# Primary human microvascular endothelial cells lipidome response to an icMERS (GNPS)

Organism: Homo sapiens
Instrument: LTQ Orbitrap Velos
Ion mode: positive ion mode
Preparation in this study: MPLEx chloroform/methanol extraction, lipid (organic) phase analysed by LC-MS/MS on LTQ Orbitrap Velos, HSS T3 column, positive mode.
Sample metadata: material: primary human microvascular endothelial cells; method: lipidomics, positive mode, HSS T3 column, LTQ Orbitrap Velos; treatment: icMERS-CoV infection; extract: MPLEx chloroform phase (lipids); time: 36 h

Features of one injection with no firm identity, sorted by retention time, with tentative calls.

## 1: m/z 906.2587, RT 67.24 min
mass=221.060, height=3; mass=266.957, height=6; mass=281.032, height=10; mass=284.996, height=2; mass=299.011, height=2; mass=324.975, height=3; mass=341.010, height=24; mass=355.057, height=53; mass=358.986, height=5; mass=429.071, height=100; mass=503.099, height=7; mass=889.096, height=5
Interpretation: Likely siloxane background ion. This scan alone may not settle the call.

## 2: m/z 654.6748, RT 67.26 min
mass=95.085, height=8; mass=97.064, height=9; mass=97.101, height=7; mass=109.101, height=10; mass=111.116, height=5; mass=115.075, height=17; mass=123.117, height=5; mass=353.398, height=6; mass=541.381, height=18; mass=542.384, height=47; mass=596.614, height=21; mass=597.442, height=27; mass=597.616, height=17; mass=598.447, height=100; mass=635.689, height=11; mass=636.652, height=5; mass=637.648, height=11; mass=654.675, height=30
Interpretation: Best ion formula, uncertain: C42H88NO3+. This scan alone may not settle the call.

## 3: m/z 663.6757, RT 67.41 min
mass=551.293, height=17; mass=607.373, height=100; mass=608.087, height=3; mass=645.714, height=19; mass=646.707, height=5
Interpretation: Best ion formula, uncertain: C43H87N2O2+. This ion alone may not settle the call. Much of the strong signal is not assigned to this ion.

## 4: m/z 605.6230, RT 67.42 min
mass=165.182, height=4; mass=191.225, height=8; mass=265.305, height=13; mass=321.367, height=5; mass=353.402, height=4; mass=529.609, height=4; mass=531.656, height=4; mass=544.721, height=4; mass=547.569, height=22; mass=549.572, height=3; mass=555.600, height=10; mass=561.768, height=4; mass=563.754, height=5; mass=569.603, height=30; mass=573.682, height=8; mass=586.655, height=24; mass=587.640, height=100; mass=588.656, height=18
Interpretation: Likely inorganic or metal-containing ion.

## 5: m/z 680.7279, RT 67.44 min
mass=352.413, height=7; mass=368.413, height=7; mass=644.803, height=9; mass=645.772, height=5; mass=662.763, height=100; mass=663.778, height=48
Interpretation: Likely inorganic or metal-containing ion. This scan alone may not settle the call.

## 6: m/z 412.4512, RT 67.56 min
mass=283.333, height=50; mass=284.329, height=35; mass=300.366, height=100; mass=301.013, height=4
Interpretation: The ion is C27H58NO+. This scan alone may not settle the call. Much of the strong signal is not assigned to this ion.

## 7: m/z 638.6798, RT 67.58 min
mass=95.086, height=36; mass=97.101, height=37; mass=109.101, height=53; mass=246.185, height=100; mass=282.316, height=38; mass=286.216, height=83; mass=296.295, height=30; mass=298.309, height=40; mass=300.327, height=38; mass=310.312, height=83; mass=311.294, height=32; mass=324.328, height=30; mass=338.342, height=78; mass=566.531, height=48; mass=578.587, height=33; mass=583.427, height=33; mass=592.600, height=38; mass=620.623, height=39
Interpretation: Best ion formula, uncertain: C42H88NO2+. This scan alone may not settle the call.

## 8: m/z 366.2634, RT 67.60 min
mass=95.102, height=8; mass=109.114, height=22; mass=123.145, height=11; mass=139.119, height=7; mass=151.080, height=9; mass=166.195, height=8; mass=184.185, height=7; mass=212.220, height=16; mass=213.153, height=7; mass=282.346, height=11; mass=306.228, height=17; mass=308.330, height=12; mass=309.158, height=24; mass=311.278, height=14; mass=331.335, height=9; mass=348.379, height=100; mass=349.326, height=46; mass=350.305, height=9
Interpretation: Best ion formula, uncertain: C21H36NO4+.
